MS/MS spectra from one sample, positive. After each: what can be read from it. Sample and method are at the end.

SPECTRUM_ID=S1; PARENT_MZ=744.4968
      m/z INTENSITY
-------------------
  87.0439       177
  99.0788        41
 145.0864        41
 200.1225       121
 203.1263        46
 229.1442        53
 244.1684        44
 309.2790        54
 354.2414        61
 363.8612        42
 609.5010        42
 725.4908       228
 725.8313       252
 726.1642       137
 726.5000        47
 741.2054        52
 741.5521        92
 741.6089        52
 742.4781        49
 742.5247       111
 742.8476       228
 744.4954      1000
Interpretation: By mass alone: 145.0864 C7H13O3+, 87.0439 C4H7O2+. It comes off at 11.0 min.

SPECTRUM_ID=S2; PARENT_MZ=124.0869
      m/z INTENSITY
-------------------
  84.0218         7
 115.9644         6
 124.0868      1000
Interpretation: Ion formula C6H10N3+; adduct and structure open. A better scan would help confirm this. It comes off at 11.0 min.

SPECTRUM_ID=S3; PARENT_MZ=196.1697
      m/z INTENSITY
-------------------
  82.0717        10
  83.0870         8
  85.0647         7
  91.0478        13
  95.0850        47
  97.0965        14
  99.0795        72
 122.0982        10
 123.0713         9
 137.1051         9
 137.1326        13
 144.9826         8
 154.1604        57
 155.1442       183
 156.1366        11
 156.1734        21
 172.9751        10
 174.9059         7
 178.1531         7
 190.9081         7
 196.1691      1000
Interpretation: Ion formula C12H22NO+; adduct and structure open. A better scan would help confirm this. It comes off at 11.1 min.

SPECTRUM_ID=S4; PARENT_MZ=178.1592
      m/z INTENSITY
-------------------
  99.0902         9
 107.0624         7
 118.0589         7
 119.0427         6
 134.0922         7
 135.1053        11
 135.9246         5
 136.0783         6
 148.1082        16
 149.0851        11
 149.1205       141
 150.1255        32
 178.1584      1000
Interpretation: C12H20N+; most likely C12H19N as [M+H]+. No structure assigned. A better scan would help confirm this. It comes off at 11.1 min.
Annotated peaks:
178.1584 C12H20N+ precursor
149.1205 C10H15N+•
Candidates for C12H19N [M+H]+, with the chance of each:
4-methyl-2,6-dipropylpyridine, CCCc1cc(C)cc(CCC)n1 0.28
2-methyl-4,6-dipropylpyridine, CCCc1cc(C)nc(CCC)c1 0.06
5-ethyl-N-methyl-2-propan-2-ylaniline, CCc1ccc(C(C)C)c(NC)c1 0.03
other 0.63

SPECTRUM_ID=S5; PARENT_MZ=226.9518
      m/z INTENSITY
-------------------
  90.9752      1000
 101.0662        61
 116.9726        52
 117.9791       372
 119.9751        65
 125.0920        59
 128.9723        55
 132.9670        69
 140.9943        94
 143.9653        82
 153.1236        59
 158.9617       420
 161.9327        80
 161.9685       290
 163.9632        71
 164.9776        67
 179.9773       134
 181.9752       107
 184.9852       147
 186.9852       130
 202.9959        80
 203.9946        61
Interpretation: Reads as inorganic or metal-containing ion. It comes off at 11.1 min.

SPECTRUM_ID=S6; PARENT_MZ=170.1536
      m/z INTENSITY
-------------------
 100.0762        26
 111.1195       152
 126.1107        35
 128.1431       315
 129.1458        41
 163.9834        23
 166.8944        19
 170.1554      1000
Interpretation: Neutral losses: C2H2O to 128.1431. By mass alone: 128.1431 C8H18N+. It comes off at 11.1 min.

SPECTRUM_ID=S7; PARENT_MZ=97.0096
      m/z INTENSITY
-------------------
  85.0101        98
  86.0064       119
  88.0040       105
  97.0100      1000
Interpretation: Tentative composition C2H3F2O2+. A better scan would help confirm this. It comes off at 11.1 min.

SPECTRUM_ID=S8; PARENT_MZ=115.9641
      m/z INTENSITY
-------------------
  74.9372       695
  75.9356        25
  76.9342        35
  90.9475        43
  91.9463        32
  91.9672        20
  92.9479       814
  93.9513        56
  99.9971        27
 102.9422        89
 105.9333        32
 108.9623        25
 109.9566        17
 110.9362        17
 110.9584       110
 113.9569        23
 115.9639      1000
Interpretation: Reads as inorganic or metal-containing ion. It comes off at 11.1 min.

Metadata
Organism: Homo sapiens
MS platform: maXis
Material: feces
Title: Danone fermentation study
